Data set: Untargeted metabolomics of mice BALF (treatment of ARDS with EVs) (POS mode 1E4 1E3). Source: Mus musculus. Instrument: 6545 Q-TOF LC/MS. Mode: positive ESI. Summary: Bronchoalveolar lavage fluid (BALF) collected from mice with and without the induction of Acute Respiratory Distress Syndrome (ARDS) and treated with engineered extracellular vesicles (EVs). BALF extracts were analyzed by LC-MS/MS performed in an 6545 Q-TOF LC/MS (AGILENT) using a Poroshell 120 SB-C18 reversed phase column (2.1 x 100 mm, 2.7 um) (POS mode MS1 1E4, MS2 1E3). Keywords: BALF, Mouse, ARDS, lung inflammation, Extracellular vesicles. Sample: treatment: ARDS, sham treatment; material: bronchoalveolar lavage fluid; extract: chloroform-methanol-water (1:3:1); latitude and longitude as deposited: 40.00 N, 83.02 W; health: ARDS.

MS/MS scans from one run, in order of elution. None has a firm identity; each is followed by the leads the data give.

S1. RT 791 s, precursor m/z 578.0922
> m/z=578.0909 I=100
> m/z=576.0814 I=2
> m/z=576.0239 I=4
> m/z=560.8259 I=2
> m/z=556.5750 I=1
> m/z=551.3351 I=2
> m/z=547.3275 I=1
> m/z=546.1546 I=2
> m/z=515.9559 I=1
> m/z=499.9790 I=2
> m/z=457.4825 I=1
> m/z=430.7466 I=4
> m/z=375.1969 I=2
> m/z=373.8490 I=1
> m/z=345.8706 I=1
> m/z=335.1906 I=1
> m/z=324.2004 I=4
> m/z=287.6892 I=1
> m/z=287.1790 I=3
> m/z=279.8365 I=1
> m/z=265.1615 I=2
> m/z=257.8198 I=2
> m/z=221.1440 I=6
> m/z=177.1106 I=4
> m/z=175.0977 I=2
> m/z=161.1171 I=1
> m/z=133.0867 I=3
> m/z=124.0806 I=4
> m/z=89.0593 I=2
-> Formula: undetermined. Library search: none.

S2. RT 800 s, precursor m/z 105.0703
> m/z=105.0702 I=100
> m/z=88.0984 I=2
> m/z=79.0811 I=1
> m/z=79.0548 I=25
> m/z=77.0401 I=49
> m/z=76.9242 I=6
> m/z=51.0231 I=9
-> Ion formula C8H9+; adduct and structure open. A better scan would help confirm this.

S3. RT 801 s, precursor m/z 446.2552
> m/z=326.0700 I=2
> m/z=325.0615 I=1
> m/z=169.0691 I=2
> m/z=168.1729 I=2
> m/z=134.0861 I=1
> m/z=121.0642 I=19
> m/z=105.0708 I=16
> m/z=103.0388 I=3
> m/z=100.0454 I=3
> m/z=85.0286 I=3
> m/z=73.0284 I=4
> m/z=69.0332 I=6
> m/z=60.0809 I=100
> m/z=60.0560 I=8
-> Candidate ion formulas, none certain: C25H36NO6+, score 0.56. Assuming C25H36NO6+: assigned ions: 121.0642 C8H9O+, 105.0708 C8H9+, 69.0332 C4H5O+, 60.0809 C3H10N+. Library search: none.

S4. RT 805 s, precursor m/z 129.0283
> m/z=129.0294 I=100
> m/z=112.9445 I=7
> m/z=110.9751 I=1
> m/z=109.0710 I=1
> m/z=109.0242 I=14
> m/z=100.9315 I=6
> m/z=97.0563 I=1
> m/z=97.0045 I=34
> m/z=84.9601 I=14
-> Likely inorganic or metal-containing ion. A better scan would help confirm this. (p = 0.69)

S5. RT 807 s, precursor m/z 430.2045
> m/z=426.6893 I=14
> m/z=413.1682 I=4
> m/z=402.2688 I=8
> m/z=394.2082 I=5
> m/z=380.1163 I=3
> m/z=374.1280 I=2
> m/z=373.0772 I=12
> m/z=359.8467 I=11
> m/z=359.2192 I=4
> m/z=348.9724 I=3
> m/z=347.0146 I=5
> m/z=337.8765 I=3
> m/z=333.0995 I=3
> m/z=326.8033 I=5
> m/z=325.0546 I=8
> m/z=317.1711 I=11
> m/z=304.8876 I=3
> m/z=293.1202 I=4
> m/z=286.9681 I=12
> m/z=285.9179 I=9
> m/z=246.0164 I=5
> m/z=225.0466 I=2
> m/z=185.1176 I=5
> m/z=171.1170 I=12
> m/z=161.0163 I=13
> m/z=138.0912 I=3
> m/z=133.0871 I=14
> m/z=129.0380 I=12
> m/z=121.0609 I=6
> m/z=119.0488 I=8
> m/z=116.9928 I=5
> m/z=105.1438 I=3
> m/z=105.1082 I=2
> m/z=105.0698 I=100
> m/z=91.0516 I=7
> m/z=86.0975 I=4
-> Formula: undetermined. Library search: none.

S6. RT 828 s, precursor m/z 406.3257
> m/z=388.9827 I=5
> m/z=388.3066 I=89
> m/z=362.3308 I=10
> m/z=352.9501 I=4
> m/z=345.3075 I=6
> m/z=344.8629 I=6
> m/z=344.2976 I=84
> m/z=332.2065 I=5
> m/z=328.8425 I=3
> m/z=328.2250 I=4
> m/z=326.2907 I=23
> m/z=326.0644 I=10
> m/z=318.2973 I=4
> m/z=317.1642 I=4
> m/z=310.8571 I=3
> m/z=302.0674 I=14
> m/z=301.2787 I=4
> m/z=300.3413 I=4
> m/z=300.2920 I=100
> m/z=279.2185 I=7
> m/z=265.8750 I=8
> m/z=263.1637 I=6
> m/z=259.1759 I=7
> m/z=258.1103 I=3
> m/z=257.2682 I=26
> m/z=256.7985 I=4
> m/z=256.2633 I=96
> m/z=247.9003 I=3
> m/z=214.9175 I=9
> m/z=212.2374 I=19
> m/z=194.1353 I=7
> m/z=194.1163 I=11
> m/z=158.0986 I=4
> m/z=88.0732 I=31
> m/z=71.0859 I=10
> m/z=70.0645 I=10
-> Formula: undetermined. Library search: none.

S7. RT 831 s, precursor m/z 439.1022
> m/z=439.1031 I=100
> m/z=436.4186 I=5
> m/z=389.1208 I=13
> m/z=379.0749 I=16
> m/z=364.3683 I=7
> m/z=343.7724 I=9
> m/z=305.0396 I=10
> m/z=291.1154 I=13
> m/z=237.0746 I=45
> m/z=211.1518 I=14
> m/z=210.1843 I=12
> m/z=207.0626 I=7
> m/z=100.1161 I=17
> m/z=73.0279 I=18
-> Ion formula probably C21H20NaO9+. A better scan would help confirm this.

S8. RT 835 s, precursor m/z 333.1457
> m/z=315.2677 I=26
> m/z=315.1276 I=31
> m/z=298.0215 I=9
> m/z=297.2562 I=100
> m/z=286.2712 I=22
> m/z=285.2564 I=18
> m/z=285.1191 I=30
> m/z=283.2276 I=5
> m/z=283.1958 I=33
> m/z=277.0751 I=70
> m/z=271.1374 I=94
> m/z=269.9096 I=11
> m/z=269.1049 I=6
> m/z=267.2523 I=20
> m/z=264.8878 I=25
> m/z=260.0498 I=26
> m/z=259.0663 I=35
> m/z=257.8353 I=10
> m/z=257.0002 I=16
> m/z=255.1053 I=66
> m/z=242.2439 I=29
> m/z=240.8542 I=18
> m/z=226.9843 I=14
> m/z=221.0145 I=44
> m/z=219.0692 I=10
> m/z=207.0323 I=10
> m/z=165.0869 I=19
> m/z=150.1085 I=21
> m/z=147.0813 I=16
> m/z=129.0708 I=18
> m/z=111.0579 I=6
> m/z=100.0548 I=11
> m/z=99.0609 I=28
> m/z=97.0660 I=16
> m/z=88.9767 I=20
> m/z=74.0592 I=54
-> Formula: undetermined. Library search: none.

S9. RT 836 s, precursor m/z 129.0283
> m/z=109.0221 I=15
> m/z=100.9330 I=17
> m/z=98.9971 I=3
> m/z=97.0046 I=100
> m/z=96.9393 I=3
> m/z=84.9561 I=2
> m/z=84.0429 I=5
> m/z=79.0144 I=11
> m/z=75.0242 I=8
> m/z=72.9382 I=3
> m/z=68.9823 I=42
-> Likely inorganic or metal-containing ion. A better scan would help confirm this. (p = 0.72)

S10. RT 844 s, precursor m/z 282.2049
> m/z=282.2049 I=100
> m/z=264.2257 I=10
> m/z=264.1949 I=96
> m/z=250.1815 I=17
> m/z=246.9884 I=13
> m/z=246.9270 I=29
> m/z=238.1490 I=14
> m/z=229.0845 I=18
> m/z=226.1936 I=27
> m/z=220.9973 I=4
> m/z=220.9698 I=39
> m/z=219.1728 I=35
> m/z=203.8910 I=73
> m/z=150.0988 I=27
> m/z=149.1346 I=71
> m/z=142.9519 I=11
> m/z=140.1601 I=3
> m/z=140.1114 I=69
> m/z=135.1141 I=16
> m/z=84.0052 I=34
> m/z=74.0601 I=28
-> Precursor loses H2O to 264.1949. Formula: undetermined. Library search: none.

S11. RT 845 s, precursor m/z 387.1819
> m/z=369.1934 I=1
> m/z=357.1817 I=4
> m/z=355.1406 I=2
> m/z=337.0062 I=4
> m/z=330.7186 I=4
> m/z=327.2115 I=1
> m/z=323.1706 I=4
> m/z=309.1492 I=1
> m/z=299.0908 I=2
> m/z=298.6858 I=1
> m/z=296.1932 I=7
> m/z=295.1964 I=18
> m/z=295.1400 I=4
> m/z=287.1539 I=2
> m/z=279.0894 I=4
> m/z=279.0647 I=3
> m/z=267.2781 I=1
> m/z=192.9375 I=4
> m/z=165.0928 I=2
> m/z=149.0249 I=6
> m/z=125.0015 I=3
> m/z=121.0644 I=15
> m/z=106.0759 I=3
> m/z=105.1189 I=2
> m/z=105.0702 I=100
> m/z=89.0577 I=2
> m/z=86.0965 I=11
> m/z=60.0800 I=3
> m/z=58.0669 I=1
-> Formula: undetermined. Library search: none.

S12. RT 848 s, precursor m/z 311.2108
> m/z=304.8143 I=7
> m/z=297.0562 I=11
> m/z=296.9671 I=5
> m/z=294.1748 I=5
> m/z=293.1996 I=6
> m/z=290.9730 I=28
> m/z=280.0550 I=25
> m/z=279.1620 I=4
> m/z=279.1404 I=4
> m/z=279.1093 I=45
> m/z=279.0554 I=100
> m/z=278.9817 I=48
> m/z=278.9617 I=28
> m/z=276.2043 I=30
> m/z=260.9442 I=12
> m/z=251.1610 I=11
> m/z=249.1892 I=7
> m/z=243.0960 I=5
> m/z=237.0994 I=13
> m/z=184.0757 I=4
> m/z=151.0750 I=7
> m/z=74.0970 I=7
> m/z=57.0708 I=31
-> Formula: undetermined. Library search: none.

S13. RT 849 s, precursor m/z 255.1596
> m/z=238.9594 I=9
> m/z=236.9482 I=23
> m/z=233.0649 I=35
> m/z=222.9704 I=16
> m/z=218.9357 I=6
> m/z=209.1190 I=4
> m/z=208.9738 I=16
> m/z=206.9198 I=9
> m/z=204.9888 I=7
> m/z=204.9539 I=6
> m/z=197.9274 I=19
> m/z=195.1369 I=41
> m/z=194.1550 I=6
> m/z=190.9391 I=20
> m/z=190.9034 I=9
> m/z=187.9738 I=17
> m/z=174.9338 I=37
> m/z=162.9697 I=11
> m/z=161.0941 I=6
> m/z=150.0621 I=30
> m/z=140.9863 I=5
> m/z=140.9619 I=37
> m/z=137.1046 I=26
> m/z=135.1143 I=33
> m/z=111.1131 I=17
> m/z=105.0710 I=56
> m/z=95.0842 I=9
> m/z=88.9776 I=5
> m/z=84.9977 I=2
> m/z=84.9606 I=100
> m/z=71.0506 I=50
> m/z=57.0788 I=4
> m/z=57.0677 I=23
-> Ion formula probably C14H23O4+. This spectrum alone may not be enough to confirm it. Much of the strong signal is not assigned to this ion.

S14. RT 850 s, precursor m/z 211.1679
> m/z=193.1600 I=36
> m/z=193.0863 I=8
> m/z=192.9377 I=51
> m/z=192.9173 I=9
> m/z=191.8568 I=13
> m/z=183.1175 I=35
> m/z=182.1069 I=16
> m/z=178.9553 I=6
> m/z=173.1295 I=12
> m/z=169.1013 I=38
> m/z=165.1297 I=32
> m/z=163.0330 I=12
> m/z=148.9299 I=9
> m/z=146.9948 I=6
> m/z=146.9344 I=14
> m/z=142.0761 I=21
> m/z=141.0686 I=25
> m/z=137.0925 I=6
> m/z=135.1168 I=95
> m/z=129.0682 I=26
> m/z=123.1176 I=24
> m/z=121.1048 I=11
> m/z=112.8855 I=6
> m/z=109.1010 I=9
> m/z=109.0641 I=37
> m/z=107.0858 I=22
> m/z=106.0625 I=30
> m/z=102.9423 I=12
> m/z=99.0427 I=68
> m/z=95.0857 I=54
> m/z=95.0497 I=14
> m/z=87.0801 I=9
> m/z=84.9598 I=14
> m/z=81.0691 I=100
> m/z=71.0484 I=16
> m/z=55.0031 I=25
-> Formula: undetermined. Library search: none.

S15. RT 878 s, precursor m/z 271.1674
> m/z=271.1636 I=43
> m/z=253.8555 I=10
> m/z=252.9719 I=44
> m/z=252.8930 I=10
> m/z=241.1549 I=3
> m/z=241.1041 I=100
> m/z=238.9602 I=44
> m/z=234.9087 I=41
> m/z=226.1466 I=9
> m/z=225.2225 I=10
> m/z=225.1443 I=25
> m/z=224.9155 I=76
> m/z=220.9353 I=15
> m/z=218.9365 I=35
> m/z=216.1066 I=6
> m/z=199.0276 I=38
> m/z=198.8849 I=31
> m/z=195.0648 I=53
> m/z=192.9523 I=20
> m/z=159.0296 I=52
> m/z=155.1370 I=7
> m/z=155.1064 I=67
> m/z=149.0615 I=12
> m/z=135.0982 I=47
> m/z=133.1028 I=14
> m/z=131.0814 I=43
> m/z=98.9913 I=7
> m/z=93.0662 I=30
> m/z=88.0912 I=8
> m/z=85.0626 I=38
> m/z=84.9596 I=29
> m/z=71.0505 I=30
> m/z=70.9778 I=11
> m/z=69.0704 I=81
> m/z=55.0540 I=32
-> Formula: undetermined. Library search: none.
